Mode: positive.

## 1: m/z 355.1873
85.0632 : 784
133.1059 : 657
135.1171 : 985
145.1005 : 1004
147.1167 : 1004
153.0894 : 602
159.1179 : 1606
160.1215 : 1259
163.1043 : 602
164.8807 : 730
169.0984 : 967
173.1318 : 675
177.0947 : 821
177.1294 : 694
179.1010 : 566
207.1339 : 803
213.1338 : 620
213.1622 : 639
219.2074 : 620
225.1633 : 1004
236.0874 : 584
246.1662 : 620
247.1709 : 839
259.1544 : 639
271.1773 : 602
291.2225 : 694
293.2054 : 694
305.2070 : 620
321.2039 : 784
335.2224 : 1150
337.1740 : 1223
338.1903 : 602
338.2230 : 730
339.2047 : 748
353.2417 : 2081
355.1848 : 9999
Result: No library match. No formula scored well. By mass alone: 173.1318 C13H17+, 147.1167 C11H15+, 145.1005 C11H13+, 135.1171 C10H15+. Retention 5.1 min.

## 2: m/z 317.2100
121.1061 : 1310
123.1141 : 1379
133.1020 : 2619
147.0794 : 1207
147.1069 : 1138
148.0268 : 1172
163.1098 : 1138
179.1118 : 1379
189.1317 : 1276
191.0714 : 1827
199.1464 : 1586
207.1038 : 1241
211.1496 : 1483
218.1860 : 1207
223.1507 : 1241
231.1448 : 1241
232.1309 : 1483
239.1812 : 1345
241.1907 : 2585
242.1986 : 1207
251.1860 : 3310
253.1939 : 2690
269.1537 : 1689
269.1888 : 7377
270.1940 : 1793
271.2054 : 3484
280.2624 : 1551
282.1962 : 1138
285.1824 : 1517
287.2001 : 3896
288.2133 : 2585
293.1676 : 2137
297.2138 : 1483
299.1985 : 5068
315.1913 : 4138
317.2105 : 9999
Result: Ion formula probably C20H29O3+. Retention 5.3 min.

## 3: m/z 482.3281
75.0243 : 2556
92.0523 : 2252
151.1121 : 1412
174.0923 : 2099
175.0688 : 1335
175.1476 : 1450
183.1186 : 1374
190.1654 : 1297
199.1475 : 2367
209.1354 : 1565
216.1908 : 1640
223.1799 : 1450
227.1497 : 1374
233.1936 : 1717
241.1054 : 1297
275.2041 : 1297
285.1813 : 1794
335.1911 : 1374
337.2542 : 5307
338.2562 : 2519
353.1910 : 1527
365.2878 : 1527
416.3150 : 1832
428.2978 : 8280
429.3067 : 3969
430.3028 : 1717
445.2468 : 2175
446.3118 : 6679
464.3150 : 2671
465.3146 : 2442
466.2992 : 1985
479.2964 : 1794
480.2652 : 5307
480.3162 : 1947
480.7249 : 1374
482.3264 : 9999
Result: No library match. No formula scored well. Precursor loses 3 H2O to 428.2978. By mass alone: 151.1121 C10H15O+. Retention 5.3 min.

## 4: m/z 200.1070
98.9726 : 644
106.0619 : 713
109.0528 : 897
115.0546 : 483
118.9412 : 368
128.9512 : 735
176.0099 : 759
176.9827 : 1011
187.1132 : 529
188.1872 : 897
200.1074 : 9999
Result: Ion formula probably C13H14NO+. Retention 5.3 min.

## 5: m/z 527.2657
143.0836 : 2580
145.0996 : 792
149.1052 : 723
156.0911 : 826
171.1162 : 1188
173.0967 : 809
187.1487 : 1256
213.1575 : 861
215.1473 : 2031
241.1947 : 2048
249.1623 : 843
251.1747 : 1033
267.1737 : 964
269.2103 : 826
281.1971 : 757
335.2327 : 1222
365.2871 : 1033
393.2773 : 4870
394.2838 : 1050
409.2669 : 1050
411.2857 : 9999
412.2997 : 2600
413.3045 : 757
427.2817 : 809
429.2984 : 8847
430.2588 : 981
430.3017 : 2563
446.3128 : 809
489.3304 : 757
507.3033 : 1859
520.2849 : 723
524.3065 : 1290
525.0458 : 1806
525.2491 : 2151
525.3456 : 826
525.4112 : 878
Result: Composition C27H43O8S+; not identified further. This scan alone may not settle the call. Much of the strong signal is not assigned to this ion. Retention 5.3 min.

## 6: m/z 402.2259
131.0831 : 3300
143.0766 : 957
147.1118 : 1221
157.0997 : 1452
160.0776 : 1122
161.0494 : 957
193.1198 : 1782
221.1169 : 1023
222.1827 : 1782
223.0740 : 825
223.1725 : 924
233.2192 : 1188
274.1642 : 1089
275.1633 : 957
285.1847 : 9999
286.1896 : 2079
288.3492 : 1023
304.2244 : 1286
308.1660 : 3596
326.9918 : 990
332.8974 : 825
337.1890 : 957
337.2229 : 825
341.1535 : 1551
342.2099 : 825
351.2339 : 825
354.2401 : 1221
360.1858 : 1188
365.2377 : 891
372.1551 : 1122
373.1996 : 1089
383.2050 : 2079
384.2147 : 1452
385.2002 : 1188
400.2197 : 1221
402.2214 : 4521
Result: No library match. No formula scored well. Precursor loses NH3 to 385.2002, H2O to 384.2147. Retention 5.3 min.

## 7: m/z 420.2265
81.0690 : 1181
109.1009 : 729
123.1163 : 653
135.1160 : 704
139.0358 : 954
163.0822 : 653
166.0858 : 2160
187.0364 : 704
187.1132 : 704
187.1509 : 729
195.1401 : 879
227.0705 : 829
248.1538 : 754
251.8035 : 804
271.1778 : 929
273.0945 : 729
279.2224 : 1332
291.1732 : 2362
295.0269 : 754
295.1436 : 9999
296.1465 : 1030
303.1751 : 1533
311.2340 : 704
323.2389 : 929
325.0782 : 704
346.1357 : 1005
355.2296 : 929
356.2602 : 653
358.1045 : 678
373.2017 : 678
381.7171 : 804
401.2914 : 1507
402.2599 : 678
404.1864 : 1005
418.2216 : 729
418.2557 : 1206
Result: Ion formula probably C25H30N3O3+. This scan alone may not settle the call. Estimated probability 0.78. Retention 5.3 min.
Assigned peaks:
m/z 81.0690 C6H9+
m/z 109.1009 C8H13+
m/z 123.1163 C9H15+
m/z 135.1160 C10H15+
m/z 166.0858 C9H12NO2+
m/z 227.0705 C14H11O3+ loss of C11H19N3
m/z 295.1436 C18H19N2O2+ loss of C7H11NO
m/z 303.1751 C22H23O+ loss of C3H7N3O2

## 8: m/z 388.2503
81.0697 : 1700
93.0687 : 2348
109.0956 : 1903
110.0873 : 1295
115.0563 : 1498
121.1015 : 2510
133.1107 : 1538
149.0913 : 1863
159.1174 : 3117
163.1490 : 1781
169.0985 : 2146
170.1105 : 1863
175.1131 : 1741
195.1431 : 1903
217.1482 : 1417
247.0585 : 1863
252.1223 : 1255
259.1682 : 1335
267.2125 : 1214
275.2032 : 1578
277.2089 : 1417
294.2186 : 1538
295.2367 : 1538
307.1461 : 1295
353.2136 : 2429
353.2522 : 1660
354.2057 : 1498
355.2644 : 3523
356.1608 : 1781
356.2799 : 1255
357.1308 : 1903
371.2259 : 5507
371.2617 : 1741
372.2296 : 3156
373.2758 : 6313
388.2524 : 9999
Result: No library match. No formula scored well. Precursor loses H2O + NH3 to 353.2136. By mass alone: 121.1015 C9H13+, 81.0697 C6H9+. Retention 5.3 min.

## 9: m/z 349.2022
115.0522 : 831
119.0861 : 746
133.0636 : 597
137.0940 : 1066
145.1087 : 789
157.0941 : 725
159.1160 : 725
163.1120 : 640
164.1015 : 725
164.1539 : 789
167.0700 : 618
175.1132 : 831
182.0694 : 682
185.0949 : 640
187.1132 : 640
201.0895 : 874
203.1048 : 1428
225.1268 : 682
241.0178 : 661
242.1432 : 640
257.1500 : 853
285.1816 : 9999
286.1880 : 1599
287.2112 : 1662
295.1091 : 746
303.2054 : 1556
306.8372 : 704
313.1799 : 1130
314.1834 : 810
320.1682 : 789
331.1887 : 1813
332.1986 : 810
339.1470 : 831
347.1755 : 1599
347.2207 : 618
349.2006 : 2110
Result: Ion formula probably C20H29O5+. This scan alone may not settle the call. Much of the strong signal is not assigned to this ion. Retention 5.3 min.

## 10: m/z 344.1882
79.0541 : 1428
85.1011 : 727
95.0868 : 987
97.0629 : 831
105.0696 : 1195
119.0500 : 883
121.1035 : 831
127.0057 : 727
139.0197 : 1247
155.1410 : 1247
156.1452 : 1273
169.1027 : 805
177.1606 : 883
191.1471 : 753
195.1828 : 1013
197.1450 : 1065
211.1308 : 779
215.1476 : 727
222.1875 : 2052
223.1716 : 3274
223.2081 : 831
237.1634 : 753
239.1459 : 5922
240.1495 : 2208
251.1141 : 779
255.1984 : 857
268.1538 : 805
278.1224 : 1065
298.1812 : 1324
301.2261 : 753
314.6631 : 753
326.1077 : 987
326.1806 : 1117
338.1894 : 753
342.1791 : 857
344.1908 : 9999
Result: Ion formula probably C17H30NO4S+. This scan alone may not settle the call. Retention 5.4 min.

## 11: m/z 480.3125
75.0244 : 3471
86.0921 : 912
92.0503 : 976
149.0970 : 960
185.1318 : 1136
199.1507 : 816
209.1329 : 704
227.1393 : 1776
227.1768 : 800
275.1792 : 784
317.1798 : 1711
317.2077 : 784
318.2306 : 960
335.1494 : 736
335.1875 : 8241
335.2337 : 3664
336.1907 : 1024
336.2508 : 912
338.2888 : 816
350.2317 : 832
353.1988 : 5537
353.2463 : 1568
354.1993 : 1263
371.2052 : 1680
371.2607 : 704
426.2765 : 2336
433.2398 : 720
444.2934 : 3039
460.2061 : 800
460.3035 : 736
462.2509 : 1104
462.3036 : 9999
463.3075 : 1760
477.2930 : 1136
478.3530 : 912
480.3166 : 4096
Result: Ion formula probably C27H46NO4S+. This scan alone may not settle the call. Retention 5.4 min.

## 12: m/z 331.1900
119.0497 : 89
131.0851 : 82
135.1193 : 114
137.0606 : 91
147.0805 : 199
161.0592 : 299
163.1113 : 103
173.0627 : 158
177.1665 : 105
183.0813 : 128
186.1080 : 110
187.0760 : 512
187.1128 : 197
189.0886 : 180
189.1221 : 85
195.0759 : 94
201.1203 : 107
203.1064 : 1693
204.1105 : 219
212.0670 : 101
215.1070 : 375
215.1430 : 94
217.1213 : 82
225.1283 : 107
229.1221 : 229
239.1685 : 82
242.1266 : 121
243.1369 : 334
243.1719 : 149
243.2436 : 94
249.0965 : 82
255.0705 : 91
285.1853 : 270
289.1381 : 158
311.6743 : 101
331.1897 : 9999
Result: C20H27O4+; most likely C20H26O4 as [M+H]+. No structure assigned. Estimated probability 0.79. Retention 5.4 min.
Assigned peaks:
m/z 119.0497 C8H7O+
m/z 131.0851 C10H11+
m/z 137.0606 C8H9O2+ loss of C12H18O2
m/z 147.0805 C10H11O+ loss of C10H16O3
m/z 161.0592 C10H9O2+ loss of C10H18O2
m/z 163.1113 C11H15O+ loss of C9H12O3
m/z 183.0813 C13H11O+ loss of C7H16O3
m/z 187.0760 C12H11O2+ loss of C8H16O2
m/z 203.1064 C13H15O2+ loss of C7H12O2
m/z 215.1070 C14H15O2+ loss of C6H12O2
m/z 215.1430 C15H19O+ loss of C5H8O3
m/z 217.1213 C14H17O2+ loss of C6H10O2
m/z 225.1283 C16H17O+ loss of C4H10O3
m/z 229.1221 C15H17O2+ loss of C5H10O2
m/z 243.1369 C16H19O2+ loss of C4H8O2
m/z 285.1853 C19H25O2+ loss of CH2O2
m/z 331.1897 precursor
Structure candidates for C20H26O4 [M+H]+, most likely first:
CC(C)c1cc2c(cc1O)C(=O)CC1C(C)(C(=O)O)CCCC21C 0.18
something else 0.82

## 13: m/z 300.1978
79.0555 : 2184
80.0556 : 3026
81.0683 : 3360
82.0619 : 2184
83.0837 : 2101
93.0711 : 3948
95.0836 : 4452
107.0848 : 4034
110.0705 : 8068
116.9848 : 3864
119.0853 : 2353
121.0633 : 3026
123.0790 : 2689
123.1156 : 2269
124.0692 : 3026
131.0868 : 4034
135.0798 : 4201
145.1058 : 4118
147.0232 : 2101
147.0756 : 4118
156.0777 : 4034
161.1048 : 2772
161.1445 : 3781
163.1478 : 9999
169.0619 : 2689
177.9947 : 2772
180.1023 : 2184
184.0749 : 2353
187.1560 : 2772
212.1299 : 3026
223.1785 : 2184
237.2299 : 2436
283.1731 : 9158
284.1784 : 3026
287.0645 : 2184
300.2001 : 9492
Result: Ion formula probably C16H30NO2S+. This scan alone may not settle the call. Retention 5.4 min.

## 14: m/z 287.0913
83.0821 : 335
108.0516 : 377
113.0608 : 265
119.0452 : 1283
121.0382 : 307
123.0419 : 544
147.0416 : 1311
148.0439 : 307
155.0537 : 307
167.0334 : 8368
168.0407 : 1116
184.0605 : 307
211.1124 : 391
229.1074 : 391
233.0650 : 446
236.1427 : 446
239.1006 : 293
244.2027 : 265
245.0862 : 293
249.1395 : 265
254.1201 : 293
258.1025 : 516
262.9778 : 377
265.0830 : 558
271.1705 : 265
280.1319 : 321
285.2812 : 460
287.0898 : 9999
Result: [M+H]+ of C16H14O5; a weak lead is Sakuranetin, COc1cc(O)c2c(c1)OC(c1ccc(O)cc1)CC2=O or something close to it. Estimated probability 0.69. Retention 5.5 min.
Assigned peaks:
m/z 167.0334 C8H7O4+ loss of C8H8O
m/z 168.0407 C8H8O4+•
m/z 287.0898 precursor
Structure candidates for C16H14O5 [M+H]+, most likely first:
Sakuranetin, COc1cc(O)c2c(c1)OC(c1ccc(O)cc1)CC2=O 0.34
Poriol, Cc1c(O)cc2c(c1O)C(=O)CC(c1ccc(O)cc1)O2 0.15
COc1cc(O)c2c(c1)C(=O)CC(c1ccc(O)cc1)O2 0.05
COc1cc(O)c2c(c1)OC(c1cccc(O)c1)CC2=O (in silico) 0.03
something else 0.43

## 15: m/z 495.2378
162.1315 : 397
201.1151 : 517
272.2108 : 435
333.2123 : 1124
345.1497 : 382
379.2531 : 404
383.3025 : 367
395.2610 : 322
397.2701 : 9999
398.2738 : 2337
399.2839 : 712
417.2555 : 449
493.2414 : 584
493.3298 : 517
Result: Ion formula probably C24H40NaO7S+. Estimated probability 0.84. Retention 5.5 min.
Assigned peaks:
m/z 397.2701 C24H38NaO3+ loss of H2O4S

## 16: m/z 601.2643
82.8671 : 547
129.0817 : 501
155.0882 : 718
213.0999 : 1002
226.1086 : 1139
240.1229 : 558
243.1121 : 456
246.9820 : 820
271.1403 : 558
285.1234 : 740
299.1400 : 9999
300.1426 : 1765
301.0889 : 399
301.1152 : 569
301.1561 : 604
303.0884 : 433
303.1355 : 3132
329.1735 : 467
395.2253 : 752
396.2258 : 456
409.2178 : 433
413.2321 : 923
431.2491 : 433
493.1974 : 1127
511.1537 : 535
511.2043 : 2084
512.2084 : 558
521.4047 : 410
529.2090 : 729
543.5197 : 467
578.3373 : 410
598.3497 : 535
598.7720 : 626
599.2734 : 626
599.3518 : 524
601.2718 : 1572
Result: Ion formula probably C33H37N4O7+. Estimated probability 0.68. Retention 5.5 min.
Assigned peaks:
m/z 213.0999 C10H15NO4+•
m/z 240.1229 C12H18NO4+
m/z 243.1121 C14H15N2O2+
m/z 271.1403 C11H19N4O4+
m/z 285.1234 C16H17N2O3+
m/z 299.1400 C17H19N2O3+
m/z 303.0884 C17H11N4O2+
m/z 303.1355 C19H17N3O+•
m/z 431.2491 C31H31N2+ loss of C2H6N2O7
m/z 493.1974 C27H29N2O7+ loss of C6H8N2
m/z 529.2090 C29H29N4O6+ loss of C4H8O
m/z 601.2718 precursor

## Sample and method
Organism or sample type: Mus musculus
MS platform: maXis
Method: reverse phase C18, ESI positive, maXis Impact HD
Extract: ethanol-water (9:1)
Strain: FVB
Material: feces
Time: 4 months
Genotype: Cd8a knockout
Health: FVB NASH driven HCC, CD8ko
Treatment: high-fat diet
Antibiotics: none
Dataset: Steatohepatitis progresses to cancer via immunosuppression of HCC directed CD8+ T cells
